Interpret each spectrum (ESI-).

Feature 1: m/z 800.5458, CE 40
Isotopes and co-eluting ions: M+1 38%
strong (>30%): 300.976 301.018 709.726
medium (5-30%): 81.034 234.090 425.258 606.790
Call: Fragment formulas: 234.090 C16H12NO-, 81.034 C5H5O-. Ion formula probably C43H79NO10P-. RT 9.2 min.

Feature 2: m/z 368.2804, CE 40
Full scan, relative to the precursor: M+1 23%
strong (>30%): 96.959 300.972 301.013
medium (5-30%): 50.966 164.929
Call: Ion formula probably C21H38NO4-. This ion alone may not settle the call. RT 9.2 min.

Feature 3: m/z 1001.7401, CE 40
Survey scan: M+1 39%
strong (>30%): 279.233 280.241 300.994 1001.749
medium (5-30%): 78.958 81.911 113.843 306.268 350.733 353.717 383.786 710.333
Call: Ion formula probably C59H103NO9P-. What was isolated is the M+1 isotope of that ion. RT 9.2 min.

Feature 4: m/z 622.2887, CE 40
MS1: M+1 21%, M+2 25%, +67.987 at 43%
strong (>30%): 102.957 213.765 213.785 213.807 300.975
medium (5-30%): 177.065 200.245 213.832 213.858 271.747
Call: Ion formula probably C27H51ClNNaO9P-. This ion alone may not settle the call. Some main peaks are unassigned, so the spectrum may be mixed. RT 9.2 min.

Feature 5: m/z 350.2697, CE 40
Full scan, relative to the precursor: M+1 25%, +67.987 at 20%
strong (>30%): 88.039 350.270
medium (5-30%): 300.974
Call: Ranked ion formulas (unconfirmed): C21H36NO3- 0.88. Top candidate: [M-H]- of C21H37NO3. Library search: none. RT 9.2 min.

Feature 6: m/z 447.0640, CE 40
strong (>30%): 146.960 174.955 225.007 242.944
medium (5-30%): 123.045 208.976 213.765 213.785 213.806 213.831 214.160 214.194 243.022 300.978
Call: Likely inorganic or metal-containing ion. Confidence 0.80. The spectrum may be mixed. RT 9.2 min.

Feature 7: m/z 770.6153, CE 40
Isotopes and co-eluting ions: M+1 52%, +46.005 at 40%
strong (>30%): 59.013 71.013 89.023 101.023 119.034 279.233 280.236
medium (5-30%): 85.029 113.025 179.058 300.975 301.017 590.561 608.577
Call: Assigned ions: 89.023 C3H5O3-, 59.013 C2H3O2-. Probably HexCer 38:1;O3, C44H85NO9, as [M-H]-. Confidence 0.87. RT 9.2 min.

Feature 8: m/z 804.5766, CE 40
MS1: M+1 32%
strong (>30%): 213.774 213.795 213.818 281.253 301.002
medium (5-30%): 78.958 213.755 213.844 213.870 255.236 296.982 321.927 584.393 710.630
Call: Ion formula probably C43H83NO10P-. Some main peaks are unassigned, so the spectrum may be mixed. RT 9.2 min.

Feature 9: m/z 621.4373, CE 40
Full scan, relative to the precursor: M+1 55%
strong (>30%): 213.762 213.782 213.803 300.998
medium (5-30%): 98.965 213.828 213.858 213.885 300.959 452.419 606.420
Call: Ion formula probably C36H61O8-. Some main peaks are unassigned, so the spectrum may be mixed. RT 9.2 min.

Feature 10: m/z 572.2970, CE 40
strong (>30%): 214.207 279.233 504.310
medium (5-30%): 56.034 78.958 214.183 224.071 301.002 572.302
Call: Ion formula probably C26H48NNaO9P-. This ion alone may not settle the call. RT 9.2 min.

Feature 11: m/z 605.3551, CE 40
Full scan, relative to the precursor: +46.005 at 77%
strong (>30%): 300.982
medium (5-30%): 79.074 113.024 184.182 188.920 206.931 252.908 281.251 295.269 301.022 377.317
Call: Ion formula probably C30H53O12-. RT 9.2 min.

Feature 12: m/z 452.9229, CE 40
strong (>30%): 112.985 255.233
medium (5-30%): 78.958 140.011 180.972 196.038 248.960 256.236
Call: Likely inorganic or metal-containing ion. Confidence 0.80. The spectrum may be mixed. RT 9.3 min.

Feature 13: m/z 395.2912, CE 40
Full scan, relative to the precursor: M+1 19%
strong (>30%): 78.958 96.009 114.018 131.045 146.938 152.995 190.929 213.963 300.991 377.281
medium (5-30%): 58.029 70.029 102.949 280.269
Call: Formula: undetermined. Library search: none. RT 9.3 min.

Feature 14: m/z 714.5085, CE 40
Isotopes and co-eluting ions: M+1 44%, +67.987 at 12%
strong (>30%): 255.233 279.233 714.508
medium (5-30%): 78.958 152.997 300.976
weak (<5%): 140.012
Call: The ion is C39H73NO8P-. This scan alone may not settle the call. RT 9.3 min.

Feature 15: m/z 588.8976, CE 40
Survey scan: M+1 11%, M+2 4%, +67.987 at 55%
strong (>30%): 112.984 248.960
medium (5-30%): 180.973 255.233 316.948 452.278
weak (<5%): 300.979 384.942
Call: Likely inorganic or metal-containing ion. Confidence 0.80. RT 9.3 min.

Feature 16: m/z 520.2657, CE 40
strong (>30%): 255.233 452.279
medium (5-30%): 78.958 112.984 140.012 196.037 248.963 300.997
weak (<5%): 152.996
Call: Ion formula probably C22H44NNaO9P-. This ion alone may not settle the call. The spectrum may be mixed. RT 9.3 min.

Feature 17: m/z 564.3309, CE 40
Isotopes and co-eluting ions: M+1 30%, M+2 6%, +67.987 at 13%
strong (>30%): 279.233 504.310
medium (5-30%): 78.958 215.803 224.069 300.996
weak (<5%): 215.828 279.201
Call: Ion formula probably C27H51NO9P-. This ion alone may not settle the call. RT 9.3 min.

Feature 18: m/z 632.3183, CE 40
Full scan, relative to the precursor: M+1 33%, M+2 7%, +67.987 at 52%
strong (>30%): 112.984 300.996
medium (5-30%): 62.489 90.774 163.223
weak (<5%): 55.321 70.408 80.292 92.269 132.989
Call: The ion is C28H52NNaO11P-. This ion alone may not settle the call. Confidence 0.96. RT 9.3 min.

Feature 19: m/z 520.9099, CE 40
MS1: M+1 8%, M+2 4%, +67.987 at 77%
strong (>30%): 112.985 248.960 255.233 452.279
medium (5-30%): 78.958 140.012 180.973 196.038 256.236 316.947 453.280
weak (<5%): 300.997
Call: Probably not a sample metabolite as such: salt cluster ion, C8O8F12Na3-. Confidence 0.53. RT 9.3 min.

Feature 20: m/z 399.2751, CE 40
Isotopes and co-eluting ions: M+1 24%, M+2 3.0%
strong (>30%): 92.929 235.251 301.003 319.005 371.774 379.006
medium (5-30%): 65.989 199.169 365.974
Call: Ion formula probably C22H39O6-. RT 9.3 min.

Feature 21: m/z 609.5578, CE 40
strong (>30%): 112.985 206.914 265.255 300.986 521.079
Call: Likely inorganic or metal-containing ion. This scan alone may not settle the call. Confidence 0.78. The spectrum may be mixed. RT 9.3 min.

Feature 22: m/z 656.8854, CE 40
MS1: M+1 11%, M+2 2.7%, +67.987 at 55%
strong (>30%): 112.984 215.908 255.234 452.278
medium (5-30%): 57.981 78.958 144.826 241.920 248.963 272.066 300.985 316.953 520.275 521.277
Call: Likely inorganic or metal-containing ion. Confidence 0.65. RT 9.3 min.

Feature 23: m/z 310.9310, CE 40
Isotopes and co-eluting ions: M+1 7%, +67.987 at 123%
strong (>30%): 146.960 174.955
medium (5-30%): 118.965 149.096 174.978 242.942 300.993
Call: Likely inorganic or metal-containing ion. Confidence 0.80. RT 9.3 min.

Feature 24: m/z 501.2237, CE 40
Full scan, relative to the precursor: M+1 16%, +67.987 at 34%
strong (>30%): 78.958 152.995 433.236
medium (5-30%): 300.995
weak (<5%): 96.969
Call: Probably LPA 18:2, C21H39O7P, as [M-H+HCOONa]-. This ion alone may not settle the call. Confidence 0.83. RT 9.3 min.

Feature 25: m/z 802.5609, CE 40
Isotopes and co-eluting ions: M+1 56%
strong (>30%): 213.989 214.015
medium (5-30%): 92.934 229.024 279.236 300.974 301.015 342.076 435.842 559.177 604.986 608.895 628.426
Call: The ion is C43H81NO10P-. RT 9.3 min.

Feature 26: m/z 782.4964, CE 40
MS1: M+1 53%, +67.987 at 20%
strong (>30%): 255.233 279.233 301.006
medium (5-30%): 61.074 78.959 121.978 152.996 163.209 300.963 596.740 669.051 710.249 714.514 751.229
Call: Ion formula probably C42H73NO10P-. RT 9.4 min.

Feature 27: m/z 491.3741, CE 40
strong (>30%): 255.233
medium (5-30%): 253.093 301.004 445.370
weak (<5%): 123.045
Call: Ion formula probably C30H51O5-. The spectrum may be mixed. RT 9.4 min.

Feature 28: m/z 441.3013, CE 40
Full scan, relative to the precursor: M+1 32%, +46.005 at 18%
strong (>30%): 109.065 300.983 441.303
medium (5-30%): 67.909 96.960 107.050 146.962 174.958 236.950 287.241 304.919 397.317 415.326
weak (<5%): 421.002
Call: Formula: undetermined. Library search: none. RT 9.4 min.

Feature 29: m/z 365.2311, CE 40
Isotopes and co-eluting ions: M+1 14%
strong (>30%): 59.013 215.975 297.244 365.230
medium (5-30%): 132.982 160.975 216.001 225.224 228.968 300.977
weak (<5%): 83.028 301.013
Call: The ion is C19H34NaO5-. This ion alone may not settle the call. RT 9.4 min.

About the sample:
Organism or sample type: Triticum aestivum
Mass spectrometer: Thermo Q Exactive HF-X Orbitrap
This injection: material: grain; extract: 80% methanol; method: negative polarity, C18; strain: Zhengmai 7698; cultivar: ZM7698; chromatography: Reversed phase; Thermo Hypersil GOLD C18 (100 x 2.1mm, 1.9um)
Dataset: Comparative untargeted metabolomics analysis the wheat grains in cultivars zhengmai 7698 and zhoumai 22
